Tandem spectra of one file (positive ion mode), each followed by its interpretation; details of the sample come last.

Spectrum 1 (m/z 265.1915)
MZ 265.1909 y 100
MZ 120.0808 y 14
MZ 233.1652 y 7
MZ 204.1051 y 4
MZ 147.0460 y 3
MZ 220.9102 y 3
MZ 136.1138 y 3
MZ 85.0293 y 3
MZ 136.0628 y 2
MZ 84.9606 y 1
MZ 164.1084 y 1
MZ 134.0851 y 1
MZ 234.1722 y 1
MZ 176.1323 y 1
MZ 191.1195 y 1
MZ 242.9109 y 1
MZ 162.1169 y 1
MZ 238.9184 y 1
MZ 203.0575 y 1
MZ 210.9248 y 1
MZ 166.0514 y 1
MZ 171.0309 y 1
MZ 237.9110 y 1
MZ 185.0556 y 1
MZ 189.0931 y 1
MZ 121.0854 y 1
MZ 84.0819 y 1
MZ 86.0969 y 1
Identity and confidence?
Mass differences fit CH4O to 233.1652. Fragments: 233.1652 C14H21N2O+, 120.0808 C8H10N+, 86.0969 C5H12N+, 85.0293 C4H5O2+. Ion formula probably C15H25N2O2+. (p = 0.66). It comes off at 1.4 min.

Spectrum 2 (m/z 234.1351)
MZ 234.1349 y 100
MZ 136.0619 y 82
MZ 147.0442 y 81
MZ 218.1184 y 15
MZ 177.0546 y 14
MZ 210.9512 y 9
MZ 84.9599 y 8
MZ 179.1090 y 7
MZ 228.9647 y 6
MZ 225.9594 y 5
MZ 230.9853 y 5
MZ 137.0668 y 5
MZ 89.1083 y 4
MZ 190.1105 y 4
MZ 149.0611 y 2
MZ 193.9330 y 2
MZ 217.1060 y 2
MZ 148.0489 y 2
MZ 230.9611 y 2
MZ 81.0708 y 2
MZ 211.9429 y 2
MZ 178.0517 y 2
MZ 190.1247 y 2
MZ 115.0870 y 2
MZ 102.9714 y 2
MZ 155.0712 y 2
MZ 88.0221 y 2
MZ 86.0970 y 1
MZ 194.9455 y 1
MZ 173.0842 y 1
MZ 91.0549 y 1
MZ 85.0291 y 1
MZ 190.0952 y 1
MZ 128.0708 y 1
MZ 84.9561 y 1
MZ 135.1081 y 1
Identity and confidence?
Ion formula probably C10H20NO5+. This scan alone may not settle the call. It comes off at 1.4 min.

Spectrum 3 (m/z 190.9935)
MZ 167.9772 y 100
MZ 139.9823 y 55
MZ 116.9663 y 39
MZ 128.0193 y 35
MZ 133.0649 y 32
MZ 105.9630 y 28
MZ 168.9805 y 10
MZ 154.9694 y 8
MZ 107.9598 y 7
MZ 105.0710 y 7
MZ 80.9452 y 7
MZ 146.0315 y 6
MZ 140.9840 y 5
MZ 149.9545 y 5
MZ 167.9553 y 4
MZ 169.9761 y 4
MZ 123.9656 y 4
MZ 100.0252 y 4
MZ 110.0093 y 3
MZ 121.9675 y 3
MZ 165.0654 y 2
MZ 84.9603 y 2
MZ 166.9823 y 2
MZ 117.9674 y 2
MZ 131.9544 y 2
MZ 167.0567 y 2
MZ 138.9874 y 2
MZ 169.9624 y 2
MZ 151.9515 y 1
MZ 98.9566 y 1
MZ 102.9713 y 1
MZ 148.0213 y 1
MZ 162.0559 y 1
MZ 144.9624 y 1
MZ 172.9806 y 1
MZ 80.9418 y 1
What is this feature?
Reads as inorganic or metal-containing ion. (p = 0.80). It comes off at 1.5 min.

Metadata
Source: Zea mays
Instrument: Q-Exactive
Preparation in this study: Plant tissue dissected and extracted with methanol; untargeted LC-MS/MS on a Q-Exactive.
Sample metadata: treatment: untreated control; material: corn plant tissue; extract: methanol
Dataset: Corn-Bacillus Interaction V
